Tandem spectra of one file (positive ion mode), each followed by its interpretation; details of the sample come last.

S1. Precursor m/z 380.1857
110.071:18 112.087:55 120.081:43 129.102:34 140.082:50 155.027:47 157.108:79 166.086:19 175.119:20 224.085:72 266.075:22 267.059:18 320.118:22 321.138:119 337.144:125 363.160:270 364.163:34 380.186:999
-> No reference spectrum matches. Formula candidates: C16H26N7O2S+, score 0.08. Precursor loses NH3 to 363.160. Fragments with one fitting formula: 157.108 C6H13N4O+, 140.082 C6H10N3O+, 129.102 C6H13N2O+, 120.081 C8H10N+, 112.087 C5H10N3+, 110.071 C5H8N3+. Commonly read as 120.081 (phenylalanine immonium), though other structures fit. RT 2.0 min.

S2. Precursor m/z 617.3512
110.071:120[C5H8N3+] 129.102:187[C6H13N2O+] 157.097:123[C7H13N2O2+] 185.092:180[C8H13N2O3+] 201.123:196[C9H17N2O3+] 233.149:139[C10H21N2O4+] 250.119:145[C12H16N3O3+] 268.129:913[C12H18N3O4+] 286.140:295[C12H20N3O5+] 339.203:192 349.187:378 357.213:332 367.198:999 368.201:118 385.208:691 470.298:181 480.281:195 498.292:211[C23H40N5O7+]
-> Tentative composition C27H49N6O10+. This ion alone may not settle the call. Estimated probability 0.53. RT 2.1 min.

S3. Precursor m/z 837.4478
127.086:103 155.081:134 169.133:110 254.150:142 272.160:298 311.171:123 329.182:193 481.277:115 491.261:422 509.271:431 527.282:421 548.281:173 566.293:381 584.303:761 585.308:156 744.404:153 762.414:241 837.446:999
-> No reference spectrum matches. No confident formula. Fragments with one fitting formula: 169.133 C9H17N2O+, 155.081 C7H11N2O2+, 127.086 C6H11N2O+. RT 2.3 min.

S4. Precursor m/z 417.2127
103.039:69[C4H7O3+] 173.092:999[C7H13N2O3+] 185.092:51[C8H13N2O3+] 217.133:342[C13H17N2O+] 245.128:141[C14H17N2O2+]
-> Tentatively O=C(O)CNC(=O)C1CCCN1C(=O)C(Cc1ccccc1)NC(=O)C1CCCN1 or a related isomer (C21H28N4O5, [M+H]+). Estimated probability 0.52. RT 2.4 min.
Possible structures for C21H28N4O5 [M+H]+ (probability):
52% O=C(O)CNC(=O)C1CCCN1C(=O)C(Cc1ccccc1)NC(=O)C1CCCN1
48% none of these

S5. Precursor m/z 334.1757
120.081:229[C8H10N+] 217.134:999[C13H17N2O+] 218.137:98 237.123:375[C12H17N2O3+ loss of C5H7NO] 245.128:297[C14H17N2O2+ loss of C3H7NO2] 246.132:43 316.165:46[C17H22N3O3+ loss of H2O] 334.176:85[C17H24N3O4+ precursor]
-> Tentatively Pro-Phe-Ala, CC(NC(=O)C(Cc1ccccc1)NC(=O)C1CCCN1)C(=O)O or a related isomer (C17H23N3O4, [M+H]+). Estimated probability 0.52. RT 2.0 min.
Possible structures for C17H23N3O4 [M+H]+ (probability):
39% Pro-Phe-Ala, CC(NC(=O)C(Cc1ccccc1)NC(=O)C1CCCN1)C(=O)O
61% none of these

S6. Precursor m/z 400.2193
102.055:15[C4H8NO2+] 110.071:14[C5H8N3+] 112.087:32[C5H10N3+] 129.102:31[C6H13N2O+] 154.086:14[C8H12NO2+] 192.102:18[C11H14NO2+] 226.118:38[C10H16N3O3+] 241.129:271[C10H17N4O3+] 242.133:15 252.098:21[C11H14N3O4+] 269.124:120[C11H17N4O4+] 285.121:50[C13H19NO6+•] 287.135:284[C11H19N4O5+] 288.138:17 288.203:16[C12H26N5O3+] 291.043:55 319.038:26 400.219:999[C17H30N5O6+ precursor]
-> Tentative composition C17H30N5O6+. This ion alone may not settle the call. Estimated probability 0.76. RT 2.1 min.

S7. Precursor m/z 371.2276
129.066:69 129.102:87 132.102:433 133.086:999[C6H13O3+] 143.118:79 162.091:54 167.081:46 177.112:179[C8H17O4+] 183.113:73 189.123:109 195.076:87 197.128:62 208.097:126 213.087:77 227.139:217 239.102:49 241.082:68 255.134:60
-> Tentative composition C16H35O9+. This scan alone may not settle the call. Estimated probability 0.79. RT 2.2 min.

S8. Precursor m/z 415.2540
103.039:115[C4H7O3+] 120.081:72[C8H10N+] 129.102:184[C6H13N2O+] 133.086:999[C6H13O3+] 136.062:102 136.076:85[C8H10NO+] 148.061:79[C5H10NO4+] 171.113:150[C8H15N2O2+] 177.112:133[C8H17O4+] 197.128:159[C10H17N2O2+] 199.108:117[C9H15N2O3+] 204.124:348 217.154:75[C10H21N2O3+] 256.129:85[C11H18N3O4+] 298.176:91[C14H24N3O4+] 302.171:72[C13H24N3O5+] 314.208:92[C15H28N3O4+] 415.254:132[C19H35N4O6+ precursor]
-> Tentative composition C19H35N4O6+. This scan alone may not settle the call. Estimated probability 0.72. RT 2.4 min.
Possible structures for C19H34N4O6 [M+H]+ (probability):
11% CC(C)C(NC(=O)C(NC(=O)C1CCCN1C(=O)C(N)C(C)O)C(C)C)C(=O)O (in silico)
89% none of these

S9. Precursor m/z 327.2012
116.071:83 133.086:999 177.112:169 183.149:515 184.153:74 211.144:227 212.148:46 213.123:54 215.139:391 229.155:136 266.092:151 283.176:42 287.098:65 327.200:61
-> [M+H]+ of C14H30O8: heptaethylene glycol, OCCOCCOCCOCCOCCOCCOCCO, or an isomer much like it. Some main peaks are unassigned, so the spectrum may be mixed. RT 2.0 min.

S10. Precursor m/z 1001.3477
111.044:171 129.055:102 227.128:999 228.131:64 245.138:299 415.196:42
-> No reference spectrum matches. No confident formula. Fragments with one fitting formula: 129.055 C6H9O3+, 111.044 C6H7O2+. RT 2.6 min.

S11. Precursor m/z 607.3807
116.071:62[C5H10NO2+] 169.133:126[C9H17N2O+] 197.128:332[C10H17N2O2+] 213.123:999[C10H17N2O3+] 214.127:64 296.197:798[C15H26N3O3+] 297.200:73 312.192:42[C15H26N3O4+] 367.270:187 395.265:228[C20H35N4O4+]
-> Tentatively CC(C)C(NC(=O)C1CCCN1)C(=O)NC(C(=O)NC(C(=O)N1CCCC1C(=O)N1CCCC1C(=O)O)C(C)C)C(C)C or a related isomer (C30H50N6O7, [M+H]+). Class: Polypeptides. Estimated probability 0.65. RT 2.5 min.
Possible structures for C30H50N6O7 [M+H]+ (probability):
65% CC(C)C(NC(=O)C1CCCN1)C(=O)NC(C(=O)NC(C(=O)N1CCCC1C(=O)N1CCCC1C(=O)O)C(C)C)C(C)C
4% CC(C)C(N)C(=O)N1CCCC1C(=O)NC(C(=O)NC(C(=O)N1CCCC1C(=O)N1CCCC1C(=O)O)C(C)C)C(C)C (in silico)
31% none of these

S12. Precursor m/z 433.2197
120.081:42[C8H10N+] 129.102:29[C6H13N2O+] 166.086:68[C9H12NO2+] 209.092:58[C10H13N2O3+] 240.145:34[C10H18N5O2+] 251.114:68[C11H15N4O3+] 268.140:140[C11H18N5O3+] 286.151:627[C11H20N5O4+] 287.155:37 433.219:999[C20H29N6O5+ precursor]
-> C20H29N6O5+; most likely C20H28N6O5 as [M+H]+. No structure assigned. Class: Polypeptides. Estimated probability 0.87. RT 2.0 min.

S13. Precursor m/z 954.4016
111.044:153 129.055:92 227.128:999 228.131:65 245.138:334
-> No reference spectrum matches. No confident formula. Fragments with one fitting formula: 129.055 C6H9O3+, 111.044 C6H7O2+. RT 2.4 min.

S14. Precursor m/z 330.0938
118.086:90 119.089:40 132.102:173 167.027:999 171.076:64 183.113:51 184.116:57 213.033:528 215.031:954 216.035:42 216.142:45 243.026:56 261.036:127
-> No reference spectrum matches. Formula candidates: C13H20N3O3S2+, score 0.30. Fragments with one fitting formula: 171.076 C7H11N2O3+, 132.102 C6H14NO2+, 118.086 C5H12NO2+. RT 2.1 min.

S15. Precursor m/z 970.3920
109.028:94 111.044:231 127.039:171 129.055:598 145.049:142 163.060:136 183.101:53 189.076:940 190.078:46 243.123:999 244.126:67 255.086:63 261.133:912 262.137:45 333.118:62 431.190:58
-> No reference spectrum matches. No confident formula. Fragments with one fitting formula: 129.055 C6H9O3+, 127.039 C6H7O3+, 111.044 C6H7O2+, 109.028 C6H5O2+. RT 2.4 min.

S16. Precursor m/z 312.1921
116.071:233[C5H10NO2+] 169.134:999[C9H17N2O+] 170.137:53 197.128:555[C10H17N2O2+]
-> Tentatively Pro-Val-Pro, CC(C)C(NC(=O)C1CCCN1)C(=O)N1CCCC1C(=O)O or a related isomer (C15H25N3O4, [M+H]+). Class: Carboxylic acids and derivatives. Estimated probability 0.52. RT 1.9 min.
Possible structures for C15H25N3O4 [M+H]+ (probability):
30% Pro-Val-Pro, CC(C)C(NC(=O)C1CCCN1)C(=O)N1CCCC1C(=O)O
11% Val-pro-pro, CC(C)C(N)C(=O)N1CCCC1C(=O)N1CCCC1C(=O)O
59% none of these

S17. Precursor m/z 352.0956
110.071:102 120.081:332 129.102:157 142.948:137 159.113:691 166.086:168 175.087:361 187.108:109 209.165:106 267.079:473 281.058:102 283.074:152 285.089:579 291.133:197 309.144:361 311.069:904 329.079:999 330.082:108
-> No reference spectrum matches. No confident formula. Fragments with one fitting formula: 129.102 C6H13N2O+, 120.081 C8H10N+, 110.071 C5H8N3+. Commonly read as 120.081 (phenylalanine immonium), though other structures fit. RT 2.5 min.

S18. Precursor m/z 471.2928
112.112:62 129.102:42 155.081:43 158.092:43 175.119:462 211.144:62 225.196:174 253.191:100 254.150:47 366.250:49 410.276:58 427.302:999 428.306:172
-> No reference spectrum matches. No confident formula. Precursor loses CO2 to 427.302. Fragments with one fitting formula: 112.112 C7H14N+. RT 2.3 min.

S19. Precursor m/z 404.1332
129.102:100[C6H13N2O+] 136.062:999[C5H6N5+] 213.016:113[C5H10O7P+] 240.134:79[C11H18N3O3+] 404.133:41[C14H23N5O7P+ precursor]
-> C14H23N5O7P+; most likely C14H22N5O7P as [M+H]+. No structure assigned. Class: Purine nucleotides. Estimated probability 0.89. RT 1.9 min.
Possible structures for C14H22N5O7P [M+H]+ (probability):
7% CCCCOC1C(OP(=O)(O)O)C(CO)OC1n1cnc2c(N)ncnc21 (in silico)
6% B-Factor, CCCCOP(=O)(O)OC1C(CO)OC(n2cnc3c(N)ncnc32)C1O
3% CCCCOP(=O)(O)OC1C(O)C(CO)OC1n1cnc2c(N)ncnc21 (in silico)
84% none of these

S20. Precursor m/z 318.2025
132.102:114[C6H14NO2+] 159.113:999[C7H15N2O2+] 160.116:42 173.128:232[C8H17N2O2+] 187.108:205[C8H15N2O3+] 201.123:44[C9H17N2O3+]
-> C14H28N3O5+; most likely C14H27N3O5 as [M+H]+. No structure assigned. Estimated probability 1.00. RT 2.0 min.
Possible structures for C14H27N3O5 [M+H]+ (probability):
25% Ser-Val-Leu, CC(C)CC(NC(=O)C(NC(=O)C(N)CO)C(C)C)C(=O)O
12% Ser-Val-Ile, CCC(C)C(NC(=O)C(NC(=O)C(N)CO)C(C)C)C(=O)O
63% none of these

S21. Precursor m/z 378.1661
116.071:46[C5H10NO2+] 120.081:397[C8H10N+] 125.071:59[C6H9N2O+] 166.086:193[C9H12NO2+] 167.081:126[C8H11N2O2+] 185.092:999[C8H13N2O3+] 186.096:52 196.060:100[C9H10NO4+] 201.123:164[C9H17N2O3+] 213.087:376[C9H13N2O4+] 263.139:563[C14H19N2O3+] 264.143:65 297.053:579 301.118:241[C16H17N2O4+ loss of C2H7NO2] 315.064:84 343.129:231[C18H19N2O5+ loss of H2O + NH3] 360.155:46[C18H22N3O5+ loss of H2O] 378.166:84[C18H24N3O6+ precursor]
-> Tentatively Asp-Pro-Phe, NC(CC(=O)O)C(=O)N1CCCC1C(=O)NC(Cc1ccccc1)C(=O)O or a related isomer (C18H23N3O6, [M+H]+). Class: Polypeptides. Estimated probability 0.52. RT 2.1 min.
Possible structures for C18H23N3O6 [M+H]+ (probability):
52% Asp-Pro-Phe, NC(CC(=O)O)C(=O)N1CCCC1C(=O)NC(Cc1ccccc1)C(=O)O
48% none of these

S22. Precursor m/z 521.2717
141.102:97[C7H13N2O+] 183.124:191[C8H15N4O+] 259.108:45[C14H15N2O3+] 286.119:53[C15H16N3O3+] 301.166:88 321.181:67[C17H25N2O4+] 329.161:49 346.187:42 362.183:43[C17H24N5O4+] 364.198:271[C17H26N5O4+] 418.233:116[C22H32N3O5+] 460.255:129[C23H34N5O5+ loss of CH3NO2] 477.282:999[C23H37N6O5+ loss of CO2] 478.285:176 521.272:207[C24H37N6O7+ precursor]
-> Tentative composition C24H37N6O7+. Estimated probability 0.60. RT 2.5 min.

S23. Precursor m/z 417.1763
110.071:80[C5H8N3+] 129.102:112[C6H13N2O+] 130.065:222[C9H8N+] 153.102:432[C8H13N2O+] 159.092:242[C10H11N2+] 170.060:994[C11H8NO+] 189.123:178[C8H17N2O3+] 201.105:730 229.101:814[C18H13+] 231.098:999[C9H15N2O5+] 239.118:122[C15H15N2O+] 245.132:98 256.145:123[C15H18N3O+] 267.113:93[C16H15N2O2+] 269.077:100[C11H13N2O6+] 349.085:100 400.150:278[C20H22N3O6+ loss of NH3] 417.177:88[C20H25N4O6+ precursor]
-> Tentatively NC(Cc1c[nH]c2ccccc12)C(=O)N1CCCC1C(=O)NC(CC(=O)O)C(=O)O or a related isomer (C20H24N4O6, [M+H]+). Class: Carboxylic acids and derivatives. Estimated probability 0.52. RT 2.2 min.
Possible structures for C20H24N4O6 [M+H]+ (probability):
37% NC(Cc1c[nH]c2ccccc12)C(=O)N1CCCC1C(=O)NC(CC(=O)O)C(=O)O
63% none of these

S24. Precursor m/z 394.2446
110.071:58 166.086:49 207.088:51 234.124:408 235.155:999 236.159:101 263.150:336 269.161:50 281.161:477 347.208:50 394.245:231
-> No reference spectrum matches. Formula candidates: C19H32N5O4+, score 0.75. Top candidate: [M+H]+ of C19H31N5O4. If C19H32N5O4+: fragment formulas: 347.208 C18H27N4O3+, 281.161 C13H21N4O3+, 269.161 C12H21N4O3+, 263.150 C13H19N4O2+, 235.155 C12H19N4O+, 234.124 C12H16N3O2+, 207.088 C9H11N4O2+, 166.086 C9H12NO2+, 110.071 C5H8N3+. RT 2.4 min.

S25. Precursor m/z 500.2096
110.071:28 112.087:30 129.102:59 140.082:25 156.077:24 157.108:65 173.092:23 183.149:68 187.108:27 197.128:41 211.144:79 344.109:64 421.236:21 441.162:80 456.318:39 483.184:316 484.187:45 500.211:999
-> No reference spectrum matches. Formula candidates: C28H27FN5O3+, score 0.12; C22H35ClN5O4S+, score 0.10. Precursor loses NH3 to 483.184. Fragments with one fitting formula: 173.092 C7H13N2O3+, 157.108 C6H13N4O+, 156.077 C6H10N3O2+, 140.082 C6H10N3O+, 129.102 C6H13N2O+, 112.087 C5H10N3+, 110.071 C5H8N3+. RT 2.3 min.

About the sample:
Source: Pseudomonas sp. NP10-3
Instrument: Q Exactive
Study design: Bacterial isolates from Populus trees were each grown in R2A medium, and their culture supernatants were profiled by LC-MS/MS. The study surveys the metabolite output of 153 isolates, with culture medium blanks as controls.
Sample metadata: material: culture supernatant; strain: Pseudomonas sp. NP10-3; extract: methanol-water (1:1); method: C18 reverse phase, positive mode, Q Exactive; medium: R2A
Title: Populus trees 153 microbial isolates
